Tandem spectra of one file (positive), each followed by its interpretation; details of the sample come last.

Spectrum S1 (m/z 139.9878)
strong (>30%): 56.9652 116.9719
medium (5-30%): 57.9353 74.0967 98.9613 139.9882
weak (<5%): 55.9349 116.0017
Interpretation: Likely inorganic or metal-containing ion. tR 373 s.

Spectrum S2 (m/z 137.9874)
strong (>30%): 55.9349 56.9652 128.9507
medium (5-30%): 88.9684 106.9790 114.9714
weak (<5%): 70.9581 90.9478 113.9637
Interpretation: Likely inorganic or metal-containing ion. tR 374 s.

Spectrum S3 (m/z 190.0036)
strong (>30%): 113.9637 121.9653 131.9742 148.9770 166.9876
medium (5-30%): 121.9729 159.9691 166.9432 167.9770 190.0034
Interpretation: Likely inorganic or metal-containing ion. tR 375 s.

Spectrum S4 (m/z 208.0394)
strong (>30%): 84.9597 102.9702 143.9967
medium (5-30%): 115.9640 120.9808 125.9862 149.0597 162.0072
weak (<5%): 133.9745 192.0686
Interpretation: Likely calcium adduct ion: CaC7H10N3O2+. tR 376 s.

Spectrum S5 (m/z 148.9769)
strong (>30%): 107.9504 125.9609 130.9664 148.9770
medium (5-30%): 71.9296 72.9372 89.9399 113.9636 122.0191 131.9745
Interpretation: Likely inorganic or metal-containing ion. tR 376 s.

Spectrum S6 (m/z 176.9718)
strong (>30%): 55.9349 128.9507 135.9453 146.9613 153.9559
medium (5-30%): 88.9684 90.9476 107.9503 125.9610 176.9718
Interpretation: Likely inorganic or metal-containing ion. tR 378 s.

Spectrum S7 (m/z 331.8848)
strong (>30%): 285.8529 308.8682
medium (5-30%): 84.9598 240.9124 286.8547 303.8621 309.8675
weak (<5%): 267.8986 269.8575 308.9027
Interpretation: Likely inorganic or metal-containing ion. tR 379 s.

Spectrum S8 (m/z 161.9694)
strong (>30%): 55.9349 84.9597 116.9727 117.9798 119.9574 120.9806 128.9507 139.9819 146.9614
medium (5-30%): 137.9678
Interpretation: Likely inorganic or metal-containing ion. tR 379 s.

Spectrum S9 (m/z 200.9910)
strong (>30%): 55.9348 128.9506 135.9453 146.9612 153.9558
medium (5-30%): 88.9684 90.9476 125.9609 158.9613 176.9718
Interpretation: Likely inorganic or metal-containing ion. tR 380 s.

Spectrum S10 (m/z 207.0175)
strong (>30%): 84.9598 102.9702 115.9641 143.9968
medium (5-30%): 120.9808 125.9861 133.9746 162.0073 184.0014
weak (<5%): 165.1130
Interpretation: Likely inorganic or metal-containing ion. tR 382 s.

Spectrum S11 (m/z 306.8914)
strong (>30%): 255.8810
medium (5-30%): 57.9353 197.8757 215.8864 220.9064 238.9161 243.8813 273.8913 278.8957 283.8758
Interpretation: Likely inorganic or metal-containing ion. tR 382 s.

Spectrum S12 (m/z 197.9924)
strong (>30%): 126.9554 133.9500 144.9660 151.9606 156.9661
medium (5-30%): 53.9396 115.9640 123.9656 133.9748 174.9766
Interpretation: Likely inorganic or metal-containing ion. tR 383 s.

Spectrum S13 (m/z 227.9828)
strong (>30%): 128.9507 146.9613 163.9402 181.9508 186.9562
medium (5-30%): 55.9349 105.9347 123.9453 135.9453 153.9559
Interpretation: Likely inorganic or metal-containing ion. tR 384 s.

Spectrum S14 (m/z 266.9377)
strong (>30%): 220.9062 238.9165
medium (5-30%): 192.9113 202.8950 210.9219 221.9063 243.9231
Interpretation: Likely inorganic or metal-containing ion. tR 384 s.

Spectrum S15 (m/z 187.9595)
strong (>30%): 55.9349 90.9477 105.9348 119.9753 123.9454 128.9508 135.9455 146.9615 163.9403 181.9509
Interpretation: Likely inorganic or metal-containing ion. tR 385 s.

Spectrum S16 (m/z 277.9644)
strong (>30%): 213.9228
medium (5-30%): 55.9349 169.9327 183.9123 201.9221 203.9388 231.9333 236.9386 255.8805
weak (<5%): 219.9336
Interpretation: Likely inorganic or metal-containing ion. tR 385 s.

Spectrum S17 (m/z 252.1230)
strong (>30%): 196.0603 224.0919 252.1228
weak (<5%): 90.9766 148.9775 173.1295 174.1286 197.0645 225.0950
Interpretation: Tentatively CCOC(=O)c1cc(C(=O)OCC)c(C)nc1C (C13H17NO4, [M+H]+). tR 386 s.
Assigned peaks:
252.1228 C13H18NO4+ (precursor)
224.0919 C11H14NO4+ loss of C2H4
196.0603 C9H10NO4+ loss of C4H8
Possible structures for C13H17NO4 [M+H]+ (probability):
0.68 CCOC(=O)c1cc(C(=O)OCC)c(C)nc1C
0.32 something else

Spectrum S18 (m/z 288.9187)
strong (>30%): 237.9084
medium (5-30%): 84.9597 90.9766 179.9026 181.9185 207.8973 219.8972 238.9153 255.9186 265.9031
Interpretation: Likely inorganic or metal-containing ion. tR 387 s.

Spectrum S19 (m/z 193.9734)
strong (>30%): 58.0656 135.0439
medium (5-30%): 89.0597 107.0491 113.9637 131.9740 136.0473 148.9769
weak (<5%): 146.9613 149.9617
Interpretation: Likely inorganic or metal-containing ion. This scan alone may not settle the call. tR 388 s.

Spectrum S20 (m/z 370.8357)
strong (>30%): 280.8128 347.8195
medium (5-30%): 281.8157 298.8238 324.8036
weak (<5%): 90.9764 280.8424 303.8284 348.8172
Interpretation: Likely inorganic or metal-containing ion. tR 390 s.

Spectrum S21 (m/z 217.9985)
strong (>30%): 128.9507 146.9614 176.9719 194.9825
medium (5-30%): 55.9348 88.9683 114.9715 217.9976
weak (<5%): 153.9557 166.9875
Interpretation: Likely inorganic or metal-containing ion. tR 392 s.

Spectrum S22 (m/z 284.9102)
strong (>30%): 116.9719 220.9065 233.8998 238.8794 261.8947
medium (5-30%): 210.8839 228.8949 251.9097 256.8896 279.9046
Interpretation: Likely inorganic or metal-containing ion. tR 393 s.

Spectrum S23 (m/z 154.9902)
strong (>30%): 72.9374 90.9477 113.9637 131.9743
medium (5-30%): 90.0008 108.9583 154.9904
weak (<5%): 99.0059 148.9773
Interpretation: Likely inorganic or metal-containing ion. tR 394 s.

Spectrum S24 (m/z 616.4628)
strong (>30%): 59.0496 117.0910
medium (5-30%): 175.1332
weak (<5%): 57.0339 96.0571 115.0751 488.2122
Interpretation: [M+NH4]+ of C30H62O11, probably PPG (10), CC(O)COC(C)COC(C)COC(C)COC(C)COC(C)COC(C)COC(C)COC(C)COC(C)CO. tR 394 s.
Assigned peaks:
175.1332 C9H19O3+
117.0910 C6H13O2+
115.0751 C6H11O2+
59.0496 C3H7O+
Possible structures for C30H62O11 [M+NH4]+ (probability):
0.81 PPG (10), CC(O)COC(C)COC(C)COC(C)COC(C)COC(C)COC(C)COC(C)COC(C)COC(C)CO
0.06 CC(O)COC(C)COC(C)COC(C)COC(C)COCC(C)OCC(C)OCC(C)OCC(C)OCC(C)O
0.13 something else

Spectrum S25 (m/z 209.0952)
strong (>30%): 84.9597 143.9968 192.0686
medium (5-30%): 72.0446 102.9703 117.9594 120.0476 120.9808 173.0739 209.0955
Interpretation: Losses from the precursor: NH3 to 192.0686, 2 H2O to 173.0739. tR 395 s.

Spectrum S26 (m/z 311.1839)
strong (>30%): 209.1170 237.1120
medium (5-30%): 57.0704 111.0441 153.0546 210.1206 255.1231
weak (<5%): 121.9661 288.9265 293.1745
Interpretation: Ion C17H27O5+, likely [M+H]+ of C17H26O5; structure open. tR 397 s.
Assigned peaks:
293.1745 C17H25O4+ loss of H2O
255.1231 C13H19O5+ loss of C4H8
237.1120 C13H17O4+ loss of C4H10O
209.1170 C12H17O3+
153.0546 C8H9O3+
111.0441 C6H7O2+
57.0704 C4H9+

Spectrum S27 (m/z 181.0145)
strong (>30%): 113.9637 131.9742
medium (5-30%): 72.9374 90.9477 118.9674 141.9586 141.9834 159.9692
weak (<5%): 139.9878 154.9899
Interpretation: Likely inorganic or metal-containing ion. tR 398 s.

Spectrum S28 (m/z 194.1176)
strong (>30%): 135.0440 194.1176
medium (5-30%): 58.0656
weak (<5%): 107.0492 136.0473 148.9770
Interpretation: Ion C11H16NO2+, likely [M]+ of C11H16NO2; structure open. tR 398 s.
Assigned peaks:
194.1176 C11H16NO2+ (precursor)
135.0440 C8H7O2+ loss of C3H9N
107.0492 C7H7O+ loss of C4H9NO
58.0656 C3H8N+
Possible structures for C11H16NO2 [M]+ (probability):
0.56 (4-carboxyphenyl)methyl-trimethylazanium, C[N+](C)(C)Cc1ccc(C(=O)O)cc1
0.06 (3-carboxyphenyl)methyl-trimethylazanium, C[N+](C)(C)Cc1cccc(C(=O)O)c1
0.38 something else

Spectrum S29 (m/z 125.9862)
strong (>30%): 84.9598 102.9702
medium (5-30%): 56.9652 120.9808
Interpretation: Likely calcium adduct ion: CaC3H4NO2+. tR 398 s.

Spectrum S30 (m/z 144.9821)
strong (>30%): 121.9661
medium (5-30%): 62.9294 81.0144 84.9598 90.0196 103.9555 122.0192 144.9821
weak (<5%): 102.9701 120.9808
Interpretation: Likely inorganic or metal-containing ion. tR 399 s.

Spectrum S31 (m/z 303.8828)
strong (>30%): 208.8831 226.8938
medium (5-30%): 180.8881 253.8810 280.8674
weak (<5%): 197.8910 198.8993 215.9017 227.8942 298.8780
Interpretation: Likely inorganic or metal-containing ion. tR 399 s.

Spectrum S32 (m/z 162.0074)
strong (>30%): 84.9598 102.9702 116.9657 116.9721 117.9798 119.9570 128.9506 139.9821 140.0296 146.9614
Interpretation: Likely inorganic or metal-containing ion. tR 400 s.

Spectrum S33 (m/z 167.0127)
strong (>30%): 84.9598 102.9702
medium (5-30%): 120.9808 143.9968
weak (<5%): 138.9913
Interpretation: Likely inorganic or metal-containing ion. tR 401 s.

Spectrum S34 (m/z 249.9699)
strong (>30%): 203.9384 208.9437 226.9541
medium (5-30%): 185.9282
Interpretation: Likely inorganic or metal-containing ion. tR 401 s.

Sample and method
Sample origin: Homo sapiens
MS platform: Q Exactive
Study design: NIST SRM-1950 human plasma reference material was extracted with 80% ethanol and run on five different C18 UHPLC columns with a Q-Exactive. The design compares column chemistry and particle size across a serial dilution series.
Dose: dilution factor 625
Material: serum (NIST SRM 1950)
Extract: 80% ethanol
Method: Luna 1.6 um C18 PS
Data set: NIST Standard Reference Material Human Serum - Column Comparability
Keywords: GNPS, NIST, Serum, Chromatography
Accession: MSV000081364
